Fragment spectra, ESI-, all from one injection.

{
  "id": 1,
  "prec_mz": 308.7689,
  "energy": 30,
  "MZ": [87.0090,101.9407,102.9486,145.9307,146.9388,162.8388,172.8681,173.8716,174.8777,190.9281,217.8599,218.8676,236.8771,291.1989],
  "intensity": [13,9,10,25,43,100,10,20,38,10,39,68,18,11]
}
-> Reads as inorganic or metal-containing ion. The spectrum may be mixed. It comes off at 0.5 min.

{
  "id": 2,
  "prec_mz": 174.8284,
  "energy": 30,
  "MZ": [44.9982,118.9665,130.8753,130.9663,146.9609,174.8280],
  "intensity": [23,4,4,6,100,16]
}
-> Reads as inorganic or metal-containing ion. The spectrum may be mixed. It comes off at 0.5 min.

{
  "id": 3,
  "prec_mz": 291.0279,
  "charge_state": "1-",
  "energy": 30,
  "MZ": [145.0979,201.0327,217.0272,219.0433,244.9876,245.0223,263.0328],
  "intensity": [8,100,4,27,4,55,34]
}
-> Neutral losses: CO to 263.0328, CH2O2 to 245.0223. It comes off at 0.5 min.

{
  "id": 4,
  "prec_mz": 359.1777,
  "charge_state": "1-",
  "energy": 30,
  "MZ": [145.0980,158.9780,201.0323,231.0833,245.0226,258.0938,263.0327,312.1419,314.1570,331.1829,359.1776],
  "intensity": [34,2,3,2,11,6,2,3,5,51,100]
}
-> Neutral losses: CO to 331.1829, CH3NO to 314.1570. It comes off at 0.5 min.

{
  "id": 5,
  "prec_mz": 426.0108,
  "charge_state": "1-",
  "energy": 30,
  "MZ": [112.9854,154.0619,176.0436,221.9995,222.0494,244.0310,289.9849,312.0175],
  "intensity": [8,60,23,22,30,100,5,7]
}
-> Unassigned. It comes off at 0.6 min.

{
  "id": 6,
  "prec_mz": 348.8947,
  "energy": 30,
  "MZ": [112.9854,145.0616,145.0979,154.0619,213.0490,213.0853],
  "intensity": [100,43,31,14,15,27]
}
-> Reads as salt cluster ion (C5H3O8F3NaK2-). It comes off at 0.6 min.

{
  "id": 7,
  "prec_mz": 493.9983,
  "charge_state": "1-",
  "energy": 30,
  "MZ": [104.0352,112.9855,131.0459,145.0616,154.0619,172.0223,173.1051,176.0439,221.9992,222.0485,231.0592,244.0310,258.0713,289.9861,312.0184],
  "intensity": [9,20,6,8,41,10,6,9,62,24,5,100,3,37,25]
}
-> Unknown. It comes off at 0.6 min.

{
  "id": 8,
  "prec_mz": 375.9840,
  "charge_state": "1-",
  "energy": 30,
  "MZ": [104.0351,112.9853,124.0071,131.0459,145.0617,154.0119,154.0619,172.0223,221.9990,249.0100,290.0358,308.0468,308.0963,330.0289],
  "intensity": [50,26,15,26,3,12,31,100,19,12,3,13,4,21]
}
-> No annotation. It comes off at 0.6 min.

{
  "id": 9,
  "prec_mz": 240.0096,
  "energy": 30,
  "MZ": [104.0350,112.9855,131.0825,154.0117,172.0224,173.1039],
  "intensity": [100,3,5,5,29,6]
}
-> Tentative formulas, best first: C6H11NO5PS-, score 0.13. It comes off at 0.6 min.

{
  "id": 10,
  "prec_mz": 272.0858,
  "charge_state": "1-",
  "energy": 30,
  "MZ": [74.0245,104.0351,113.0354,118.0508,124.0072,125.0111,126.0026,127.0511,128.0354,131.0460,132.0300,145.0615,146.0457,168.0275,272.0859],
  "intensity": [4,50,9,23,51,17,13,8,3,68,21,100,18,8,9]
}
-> Unassigned. It comes off at 0.6 min.

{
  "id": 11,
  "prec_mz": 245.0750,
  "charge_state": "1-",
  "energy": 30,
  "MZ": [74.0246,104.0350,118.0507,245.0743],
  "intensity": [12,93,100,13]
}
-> Unknown. It comes off at 0.6 min.

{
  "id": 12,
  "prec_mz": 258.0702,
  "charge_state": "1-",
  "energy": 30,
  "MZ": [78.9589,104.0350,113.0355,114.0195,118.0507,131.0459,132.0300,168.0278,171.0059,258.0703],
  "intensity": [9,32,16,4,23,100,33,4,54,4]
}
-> Unknown. It comes off at 0.6 min.

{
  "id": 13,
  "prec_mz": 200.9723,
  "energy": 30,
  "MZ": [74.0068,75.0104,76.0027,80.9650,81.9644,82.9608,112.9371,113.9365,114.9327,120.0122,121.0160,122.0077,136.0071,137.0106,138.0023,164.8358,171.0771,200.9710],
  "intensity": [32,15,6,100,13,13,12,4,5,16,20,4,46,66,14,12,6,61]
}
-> Likely Cysteine-S-sulfate, NC(CSS(=O)(=O)O)C(=O)O (C3H7NO5S2, [M-H]-). The selected precursor is its M+1 isotope peak. It comes off at 0.6 min.

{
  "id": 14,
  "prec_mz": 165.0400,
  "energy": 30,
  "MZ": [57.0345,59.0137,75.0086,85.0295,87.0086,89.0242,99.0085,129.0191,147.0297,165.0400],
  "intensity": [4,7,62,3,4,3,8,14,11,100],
  "ion": ["C3H5O-","C2H3O2- acetate or sugar cross-ring ion","C2H3O3-","C4H5O2-","C3H3O3-","C3H5O3-","C4H3O3-","C5H5O4-","C5H7O5-","C5H9O6- (precursor)"]
}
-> Likely Xylonic acid, O=C(O)C(O)C(O)C(O)CO (C5H10O6, [M-H]-). It comes off at 0.6 min.
Chance of each structure for C5H10O6 [M-H]-: 0.78 Xylonic acid, O=C(O)C(O)C(O)C(O)CO | 0.22 not listed

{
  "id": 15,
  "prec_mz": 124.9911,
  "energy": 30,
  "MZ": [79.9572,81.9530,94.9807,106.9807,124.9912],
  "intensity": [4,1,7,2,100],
  "ion": ["","","CH3O3S-","C2H3O3S-","C2H5O4S- (precursor)"]
}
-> Likely Isethionic acid, O=S(=O)(O)CCO (C2H6O4S, [M-H]-). It comes off at 0.6 min.
Chance of each structure for C2H6O4S [M-H]-: 0.87 Isethionic acid, O=S(=O)(O)CCO | 0.13 not listed

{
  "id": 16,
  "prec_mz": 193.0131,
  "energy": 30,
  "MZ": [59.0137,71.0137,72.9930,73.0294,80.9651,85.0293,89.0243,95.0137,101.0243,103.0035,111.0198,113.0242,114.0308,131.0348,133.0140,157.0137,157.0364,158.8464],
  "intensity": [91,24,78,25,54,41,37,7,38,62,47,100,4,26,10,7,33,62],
  "ion": ["C2H3O2-","","C2HO3-","","","","","","","","C4H3N2O2-","","C3H4N3O2-","","","","C4H5N4O3-",""]
}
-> Composition C4H6ClN4O3-; not identified further. This ion alone may not settle the call. The spectrum may be mixed. It comes off at 0.7 min.

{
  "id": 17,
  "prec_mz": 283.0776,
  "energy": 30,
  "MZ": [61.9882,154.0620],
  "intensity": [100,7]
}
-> Tentative formulas, best first: C8H15N2O9-, score 0.48. It comes off at 0.7 min.

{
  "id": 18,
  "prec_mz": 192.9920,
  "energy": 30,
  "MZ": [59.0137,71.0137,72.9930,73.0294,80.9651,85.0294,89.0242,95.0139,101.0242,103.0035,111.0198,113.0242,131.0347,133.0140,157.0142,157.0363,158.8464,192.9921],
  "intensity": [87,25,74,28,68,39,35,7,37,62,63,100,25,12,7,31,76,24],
  "ion": ["C2H3O2-","C3H3O2-","C2HO3-","C3H5O2-","HO3S-","C4H5O2-","C3H5O3-","","C4H5O3-","C3H3O4-","C4H3N2O2-","","","C4H5O5-","","","","C4H5N2O5S- (precursor)"]
}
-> C4H5N2O5S-; most likely C4H6N2O5S as [M-H]-. No structure assigned. The spectrum may be mixed. It comes off at 0.7 min.

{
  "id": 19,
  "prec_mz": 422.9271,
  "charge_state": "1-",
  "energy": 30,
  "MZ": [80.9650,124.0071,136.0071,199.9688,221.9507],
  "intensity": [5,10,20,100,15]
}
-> Reads as inorganic or metal-containing ion. It comes off at 0.7 min.

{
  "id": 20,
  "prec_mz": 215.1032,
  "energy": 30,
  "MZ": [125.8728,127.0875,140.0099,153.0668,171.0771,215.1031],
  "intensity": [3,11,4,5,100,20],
  "ion": ["","C6H11N2O-","","C7H9N2O2-","C7H11N2O3-","C9H15N2O4- (precursor)"]
}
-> Likely prolylthreonine, CC(O)C(NC(=O)C1CCCN1)C(=O)O or a close isomer (C9H16N2O4, [M-H]-). The spectrum may be mixed. It comes off at 0.7 min.
Chance of each structure for C9H16N2O4 [M-H]-: 0.73 prolylthreonine, CC(O)C(NC(=O)C1CCCN1)C(=O)O | 0.27 not listed

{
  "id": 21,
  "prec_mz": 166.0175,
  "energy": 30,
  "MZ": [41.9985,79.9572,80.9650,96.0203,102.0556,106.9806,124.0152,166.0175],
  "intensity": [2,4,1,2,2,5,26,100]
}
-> No annotation. It comes off at 0.7 min.

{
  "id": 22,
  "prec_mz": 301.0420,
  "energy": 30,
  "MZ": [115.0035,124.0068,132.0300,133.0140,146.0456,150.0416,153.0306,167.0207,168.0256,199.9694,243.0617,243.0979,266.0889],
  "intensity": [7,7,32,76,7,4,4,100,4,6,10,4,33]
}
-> Tentative composition C8H14NO9S-. The selected precursor is its M+1 isotope peak. It comes off at 0.7 min.

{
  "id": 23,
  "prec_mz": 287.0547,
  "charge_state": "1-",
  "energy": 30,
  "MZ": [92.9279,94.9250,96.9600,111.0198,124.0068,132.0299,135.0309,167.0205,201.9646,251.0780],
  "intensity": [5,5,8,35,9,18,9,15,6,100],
  "ion": ["","","","C4H3N2O2-","","C4H6NO4-","C5H3N4O-","C5H3N4O3-","","C10H11N4O4-"]
}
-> Tentative composition C10H12ClN4O4-. It comes off at 0.7 min.

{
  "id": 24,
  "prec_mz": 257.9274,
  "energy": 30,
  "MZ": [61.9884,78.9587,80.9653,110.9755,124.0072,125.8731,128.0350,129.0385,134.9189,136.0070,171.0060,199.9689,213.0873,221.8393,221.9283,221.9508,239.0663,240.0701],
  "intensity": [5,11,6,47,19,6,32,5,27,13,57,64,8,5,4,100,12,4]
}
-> Reads as inorganic or metal-containing ion. It comes off at 0.7 min.

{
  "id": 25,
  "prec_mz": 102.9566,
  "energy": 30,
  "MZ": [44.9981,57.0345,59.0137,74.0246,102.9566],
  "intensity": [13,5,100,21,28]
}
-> No confident match or formula. It comes off at 0.8 min.

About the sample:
Species: Mus musculus
Instrument: Thermo Orbitrap Exploris 120
Strain: C57BL/6J
Treatment: saline control (gavage)
Extract: 80% methanol-water
Time: 8 weeks
Material: ileal contents
Dose: 0 mg/kg
Dataset: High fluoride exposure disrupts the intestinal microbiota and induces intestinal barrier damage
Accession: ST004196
